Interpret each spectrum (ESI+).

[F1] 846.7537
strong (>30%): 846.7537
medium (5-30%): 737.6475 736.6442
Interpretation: The ion is C53H100NO6+. This scan alone may not settle the call.
Peak formulas, by exact mass: 736.6442: C45H86NO6+ | 846.7537: C53H100NO6+ precursor

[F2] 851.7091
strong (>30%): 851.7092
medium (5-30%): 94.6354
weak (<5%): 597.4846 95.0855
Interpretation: The ion is C53H96NaO6+. This ion alone may not settle the call.

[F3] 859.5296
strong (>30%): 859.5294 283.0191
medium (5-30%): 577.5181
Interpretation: Likely formula C43H81O13P ([M+Na]+, ion C43H81NaO13P+). Likely class: Glycerophospholipids.
Peak formulas, by exact mass: 283.0191: C6H13NaO9P+ | 859.5294: C43H81NaO13P+ precursor

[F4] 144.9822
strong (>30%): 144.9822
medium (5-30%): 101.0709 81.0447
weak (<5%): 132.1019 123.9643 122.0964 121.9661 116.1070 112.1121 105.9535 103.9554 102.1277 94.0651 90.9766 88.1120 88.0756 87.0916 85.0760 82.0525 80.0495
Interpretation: Unknown.

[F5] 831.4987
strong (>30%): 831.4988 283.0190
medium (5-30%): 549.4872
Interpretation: Likely formula C41H77O13P ([M+Na]+, ion C41H77NaO13P+). Likely class: Glycerophospholipids.
Peak formulas, by exact mass: 283.0190: C6H13NaO9P+ | 549.4872: C35H65O4+ | 831.4988: C41H77NaO13P+ precursor

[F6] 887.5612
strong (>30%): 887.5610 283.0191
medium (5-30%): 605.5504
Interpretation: Tentatively the lipid PI 36:1 (C45H85O13P, [M+Na]+).
Peak formulas, by exact mass: 283.0191: C6H13NaO9P+ | 605.5504: C39H73O4+ | 887.5610: C45H85NaO13P+ precursor

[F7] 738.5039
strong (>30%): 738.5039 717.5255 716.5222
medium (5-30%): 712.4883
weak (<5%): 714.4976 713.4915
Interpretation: The ion is C39H74NNaO8P+. This scan alone may not settle the call. Some main peaks are unassigned, so the spectrum may be mixed.

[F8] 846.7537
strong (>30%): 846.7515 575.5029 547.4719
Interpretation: Ion formula probably C53H100NO6+.
Peak formulas, by exact mass: 547.4719: C35H63O4+ | 575.5029: C37H67O4+ | 846.7515: C53H100NO6+ precursor

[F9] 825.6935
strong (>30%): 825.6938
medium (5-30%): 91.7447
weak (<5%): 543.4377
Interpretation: The ion is C51H94NaO6+. This ion alone may not settle the call.

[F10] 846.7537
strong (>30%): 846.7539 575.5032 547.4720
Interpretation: Ion formula probably C53H100NO6+.
Peak formulas, by exact mass: 547.4720: C35H63O4+ | 575.5032: C37H67O4+ | 846.7539: C53H100NO6+ precursor

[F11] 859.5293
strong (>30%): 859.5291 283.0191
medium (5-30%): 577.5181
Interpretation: Likely formula C43H81O13P ([M+Na]+, ion C43H81NaO13P+). Likely class: Glycerophospholipids.
Peak formulas, by exact mass: 283.0191: C6H13NaO9P+ | 859.5291: C43H81NaO13P+ precursor

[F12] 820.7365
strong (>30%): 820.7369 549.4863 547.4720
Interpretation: Likely formula C51H94O6 ([M+NH4]+, ion C51H98NO6+). Likely class: Glycerolipids.
Peak formulas, by exact mass: 547.4720: C35H63O4+ | 549.4863: C35H65O4+ | 820.7369: C51H98NO6+ precursor

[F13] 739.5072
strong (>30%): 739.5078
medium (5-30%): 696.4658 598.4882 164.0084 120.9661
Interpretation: Ion formula probably C39H74NNaO8P+. The selected precursor is its M+1 isotope peak.

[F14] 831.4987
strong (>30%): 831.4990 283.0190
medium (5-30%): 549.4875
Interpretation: Likely formula C41H77O13P ([M+Na]+, ion C41H77NaO13P+).
Peak formulas, by exact mass: 283.0190: C6H13NaO9P+ | 549.4875: C35H65O4+ | 831.4990: C41H77NaO13P+ precursor

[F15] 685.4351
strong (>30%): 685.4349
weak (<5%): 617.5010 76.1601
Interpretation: The ion is C42H63NaO4P+. This ion alone may not settle the call.

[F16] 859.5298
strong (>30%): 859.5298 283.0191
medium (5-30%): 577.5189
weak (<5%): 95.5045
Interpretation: Likely formula C43H81O13P ([M+Na]+, ion C43H81NaO13P+).
Peak formulas, by exact mass: 283.0191: C6H13NaO9P+ | 577.5189: C37H69O4+ | 859.5298: C43H81NaO13P+ precursor
